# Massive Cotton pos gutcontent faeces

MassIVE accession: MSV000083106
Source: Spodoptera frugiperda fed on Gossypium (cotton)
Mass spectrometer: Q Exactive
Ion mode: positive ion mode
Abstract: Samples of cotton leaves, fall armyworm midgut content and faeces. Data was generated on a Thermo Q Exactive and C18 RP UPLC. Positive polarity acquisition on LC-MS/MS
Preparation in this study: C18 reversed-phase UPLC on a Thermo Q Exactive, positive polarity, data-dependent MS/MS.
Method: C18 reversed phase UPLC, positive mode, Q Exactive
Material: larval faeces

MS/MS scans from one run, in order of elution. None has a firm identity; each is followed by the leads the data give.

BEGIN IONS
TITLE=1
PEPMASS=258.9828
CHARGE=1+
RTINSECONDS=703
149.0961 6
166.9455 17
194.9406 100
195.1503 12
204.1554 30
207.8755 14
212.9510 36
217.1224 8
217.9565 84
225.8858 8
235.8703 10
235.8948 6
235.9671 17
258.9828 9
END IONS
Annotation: Likely inorganic or metal-containing ion. Confidence 0.80.

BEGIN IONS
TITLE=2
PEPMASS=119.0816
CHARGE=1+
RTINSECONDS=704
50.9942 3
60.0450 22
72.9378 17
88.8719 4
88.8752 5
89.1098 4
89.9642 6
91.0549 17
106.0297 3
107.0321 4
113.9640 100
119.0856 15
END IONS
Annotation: Best ion formula, uncertain: C4H11N2O2+. Much of the strong signal is not assigned to this ion.

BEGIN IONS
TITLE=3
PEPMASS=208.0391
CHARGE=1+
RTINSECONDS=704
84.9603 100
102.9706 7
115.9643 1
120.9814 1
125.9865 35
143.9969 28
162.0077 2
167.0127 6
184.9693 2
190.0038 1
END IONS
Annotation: Reads as calcium adduct ion (CaC7H10N3O2+). Confidence 0.80.

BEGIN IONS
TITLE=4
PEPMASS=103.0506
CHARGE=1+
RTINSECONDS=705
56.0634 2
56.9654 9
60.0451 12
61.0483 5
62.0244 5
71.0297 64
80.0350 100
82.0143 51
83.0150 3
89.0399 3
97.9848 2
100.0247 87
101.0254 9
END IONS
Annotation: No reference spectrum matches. Formula: undetermined. Mass differences fit HNCO to 60.0451. By mass alone: 60.0451 C2H6NO+.

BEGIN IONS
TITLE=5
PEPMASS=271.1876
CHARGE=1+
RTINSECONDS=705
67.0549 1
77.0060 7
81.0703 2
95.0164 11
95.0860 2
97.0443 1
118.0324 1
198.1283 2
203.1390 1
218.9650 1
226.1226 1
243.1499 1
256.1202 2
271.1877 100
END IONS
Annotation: Composition C13H28NaO4+; not identified further. This ion alone may not settle the call.

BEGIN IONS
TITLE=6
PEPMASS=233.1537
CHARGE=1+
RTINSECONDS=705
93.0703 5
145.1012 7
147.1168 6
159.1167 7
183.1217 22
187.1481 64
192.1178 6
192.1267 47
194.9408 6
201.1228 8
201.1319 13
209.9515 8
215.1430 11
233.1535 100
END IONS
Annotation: Composition C15H21O2+; not identified further.

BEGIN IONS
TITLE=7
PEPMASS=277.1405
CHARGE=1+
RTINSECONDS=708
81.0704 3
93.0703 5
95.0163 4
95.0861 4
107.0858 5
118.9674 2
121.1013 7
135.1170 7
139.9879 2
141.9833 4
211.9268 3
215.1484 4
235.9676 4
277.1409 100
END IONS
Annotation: Composition C14H22NaO4+; not identified further. This ion alone may not settle the call.

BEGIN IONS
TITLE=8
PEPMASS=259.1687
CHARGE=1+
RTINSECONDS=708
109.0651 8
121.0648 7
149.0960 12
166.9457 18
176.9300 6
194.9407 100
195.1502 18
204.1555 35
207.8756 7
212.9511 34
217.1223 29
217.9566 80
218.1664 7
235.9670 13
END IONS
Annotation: Fragment formulas: 217.1223 C14H17O2+, 149.0960 C10H13O+. Best ion formula, uncertain: C17H23O2+. Much of the strong signal is not assigned to this ion.

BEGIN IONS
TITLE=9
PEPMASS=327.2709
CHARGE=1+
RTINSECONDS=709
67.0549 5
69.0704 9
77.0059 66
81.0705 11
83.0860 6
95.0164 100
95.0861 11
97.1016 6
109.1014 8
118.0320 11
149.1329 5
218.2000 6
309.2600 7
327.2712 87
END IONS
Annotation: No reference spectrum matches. Formula: undetermined. By mass alone: 109.1014 C8H13+, 97.1016 C7H13+, 95.0861 C7H11+, 83.0860 C6H11+, 81.0705 C6H9+, 69.0704 C5H9+.

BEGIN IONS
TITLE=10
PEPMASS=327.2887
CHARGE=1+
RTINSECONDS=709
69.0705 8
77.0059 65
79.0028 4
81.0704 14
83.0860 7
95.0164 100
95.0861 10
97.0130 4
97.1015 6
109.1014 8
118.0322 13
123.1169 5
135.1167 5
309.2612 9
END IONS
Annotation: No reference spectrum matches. Formula: undetermined. By mass alone: 123.1169 C9H15+, 109.1014 C8H13+, 97.1015 C7H13+, 95.0861 C7H11+, 83.0860 C6H11+, 81.0704 C6H9+, 69.0705 C5H9+.

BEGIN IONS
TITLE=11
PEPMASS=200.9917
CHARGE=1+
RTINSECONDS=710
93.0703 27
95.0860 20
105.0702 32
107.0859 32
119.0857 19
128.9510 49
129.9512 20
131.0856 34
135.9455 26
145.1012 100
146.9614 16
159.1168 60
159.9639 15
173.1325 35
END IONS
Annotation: Likely inorganic or metal-containing ion. Confidence 0.80.

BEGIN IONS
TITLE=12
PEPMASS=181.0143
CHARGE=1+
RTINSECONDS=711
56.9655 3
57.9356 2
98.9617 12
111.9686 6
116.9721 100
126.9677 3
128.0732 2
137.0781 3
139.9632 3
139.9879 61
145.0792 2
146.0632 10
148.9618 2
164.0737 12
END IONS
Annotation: Likely inorganic or metal-containing ion. Confidence 0.80.

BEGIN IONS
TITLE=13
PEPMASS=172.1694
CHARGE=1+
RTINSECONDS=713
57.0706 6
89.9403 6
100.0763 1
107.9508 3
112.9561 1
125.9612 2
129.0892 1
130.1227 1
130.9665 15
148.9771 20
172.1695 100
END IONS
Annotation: Best ion formula, uncertain: C10H22NO+.

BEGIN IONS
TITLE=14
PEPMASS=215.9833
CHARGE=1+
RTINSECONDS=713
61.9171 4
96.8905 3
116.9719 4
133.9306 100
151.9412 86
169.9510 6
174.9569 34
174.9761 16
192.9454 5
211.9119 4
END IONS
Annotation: Likely inorganic or metal-containing ion. Confidence 0.80.

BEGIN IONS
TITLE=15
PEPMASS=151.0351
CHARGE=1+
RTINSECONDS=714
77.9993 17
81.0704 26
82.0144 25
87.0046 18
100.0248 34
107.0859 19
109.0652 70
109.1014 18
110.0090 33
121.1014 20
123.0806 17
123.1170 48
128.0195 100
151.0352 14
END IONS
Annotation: Reads as magnesium adduct ion (MgC5H7N2O2+). This scan alone may not settle the call. Confidence 0.77.

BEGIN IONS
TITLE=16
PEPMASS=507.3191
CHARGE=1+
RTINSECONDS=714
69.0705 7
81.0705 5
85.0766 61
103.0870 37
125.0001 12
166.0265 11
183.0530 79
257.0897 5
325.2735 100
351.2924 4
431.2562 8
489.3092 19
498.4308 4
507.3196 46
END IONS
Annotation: Best ion formula, uncertain: C24H48N2O7P+. Confidence 0.53.

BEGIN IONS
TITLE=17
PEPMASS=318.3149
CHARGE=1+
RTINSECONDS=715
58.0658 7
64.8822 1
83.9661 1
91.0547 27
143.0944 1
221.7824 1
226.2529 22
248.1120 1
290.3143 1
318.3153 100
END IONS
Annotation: Likely Benzalkonium, CCCCCCCCCCCCC[N+](C)(C)Cc1ccccc1 or a close isomer (C22H40N, [M]+). Likely class: Benzene and substituted derivatives. Confidence 0.79.
Possible structures for C22H40N [M]+ (probability): 79% Benzalkonium, CCCCCCCCCCCCC[N+](C)(C)Cc1ccccc1; 21% something else

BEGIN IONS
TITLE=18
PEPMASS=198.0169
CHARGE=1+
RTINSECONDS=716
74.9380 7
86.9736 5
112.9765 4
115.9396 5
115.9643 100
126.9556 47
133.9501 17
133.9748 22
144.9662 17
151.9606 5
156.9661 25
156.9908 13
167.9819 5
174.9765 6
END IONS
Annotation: Likely inorganic or metal-containing ion. Confidence 0.80.

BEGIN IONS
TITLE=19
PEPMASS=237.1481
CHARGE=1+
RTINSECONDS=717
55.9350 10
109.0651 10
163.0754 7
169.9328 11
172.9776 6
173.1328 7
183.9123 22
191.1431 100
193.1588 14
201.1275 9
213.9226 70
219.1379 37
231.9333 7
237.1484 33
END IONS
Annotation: Ion C14H21O3+, likely [M+H]+ of C14H20O3; structure open. Confidence 0.90.

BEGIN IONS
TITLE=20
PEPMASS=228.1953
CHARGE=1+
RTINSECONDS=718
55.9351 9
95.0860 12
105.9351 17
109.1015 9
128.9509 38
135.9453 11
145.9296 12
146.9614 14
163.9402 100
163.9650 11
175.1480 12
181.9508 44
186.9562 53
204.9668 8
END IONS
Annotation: Likely inorganic or metal-containing ion. Confidence 0.80.

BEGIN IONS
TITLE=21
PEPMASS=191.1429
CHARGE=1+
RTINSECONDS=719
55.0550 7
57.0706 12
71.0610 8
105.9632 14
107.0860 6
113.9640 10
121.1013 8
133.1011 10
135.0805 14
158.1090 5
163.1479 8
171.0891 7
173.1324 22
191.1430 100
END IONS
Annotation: Best ion formula, uncertain: C13H19O+. Confidence 0.63.

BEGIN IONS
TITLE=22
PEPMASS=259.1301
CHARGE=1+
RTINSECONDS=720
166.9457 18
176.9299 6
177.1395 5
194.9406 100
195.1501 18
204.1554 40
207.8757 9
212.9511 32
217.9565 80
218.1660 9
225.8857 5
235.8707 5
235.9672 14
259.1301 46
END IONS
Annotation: Composition C14H20NaO3+; not identified further. This ion alone may not settle the call. Much of the strong signal is not assigned to this ion.

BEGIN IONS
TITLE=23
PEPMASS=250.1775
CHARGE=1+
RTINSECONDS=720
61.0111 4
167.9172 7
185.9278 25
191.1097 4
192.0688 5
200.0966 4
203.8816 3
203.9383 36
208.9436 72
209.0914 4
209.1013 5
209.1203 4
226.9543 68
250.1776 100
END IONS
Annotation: Likely inorganic or metal-containing ion. Confidence 0.80.

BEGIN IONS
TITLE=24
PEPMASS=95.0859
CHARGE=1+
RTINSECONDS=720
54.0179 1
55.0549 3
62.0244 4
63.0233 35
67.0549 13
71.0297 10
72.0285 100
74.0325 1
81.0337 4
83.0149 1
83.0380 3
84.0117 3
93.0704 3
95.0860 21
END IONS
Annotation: Best ion formula, uncertain: C7H11+. Possibly formed in the source. Much of the strong signal is not assigned to this ion.

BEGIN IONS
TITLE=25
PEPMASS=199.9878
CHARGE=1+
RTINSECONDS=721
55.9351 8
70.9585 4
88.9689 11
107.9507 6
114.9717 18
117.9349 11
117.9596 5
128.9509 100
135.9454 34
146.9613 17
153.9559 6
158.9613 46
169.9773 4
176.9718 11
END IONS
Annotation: Likely inorganic or metal-containing ion. Confidence 0.80.

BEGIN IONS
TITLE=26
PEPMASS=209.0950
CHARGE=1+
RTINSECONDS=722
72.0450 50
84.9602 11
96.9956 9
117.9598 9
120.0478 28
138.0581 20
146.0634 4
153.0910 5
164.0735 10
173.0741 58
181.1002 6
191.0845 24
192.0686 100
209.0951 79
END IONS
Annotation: Best ion formula, uncertain: C7H17N2O3S+. The call may need more than this one scan. Confidence 0.84.

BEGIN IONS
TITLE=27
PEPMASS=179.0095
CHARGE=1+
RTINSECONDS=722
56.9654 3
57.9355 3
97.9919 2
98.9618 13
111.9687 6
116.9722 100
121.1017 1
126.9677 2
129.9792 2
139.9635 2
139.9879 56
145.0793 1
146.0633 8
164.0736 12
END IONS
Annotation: Likely inorganic or metal-containing ion. Confidence 0.80.

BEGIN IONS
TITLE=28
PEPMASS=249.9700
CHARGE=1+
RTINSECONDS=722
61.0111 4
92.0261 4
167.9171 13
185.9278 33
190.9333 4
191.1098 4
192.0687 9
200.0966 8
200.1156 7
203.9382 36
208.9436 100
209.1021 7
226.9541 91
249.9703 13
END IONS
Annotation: Likely inorganic or metal-containing ion. Confidence 0.80.

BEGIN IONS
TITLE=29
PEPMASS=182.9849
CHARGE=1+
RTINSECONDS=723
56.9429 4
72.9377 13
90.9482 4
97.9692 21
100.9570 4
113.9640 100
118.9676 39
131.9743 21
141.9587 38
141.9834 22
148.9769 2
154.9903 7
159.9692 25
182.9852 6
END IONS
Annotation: Reads as iron adduct ion (FeC5H7N2O2+). Confidence 0.93.
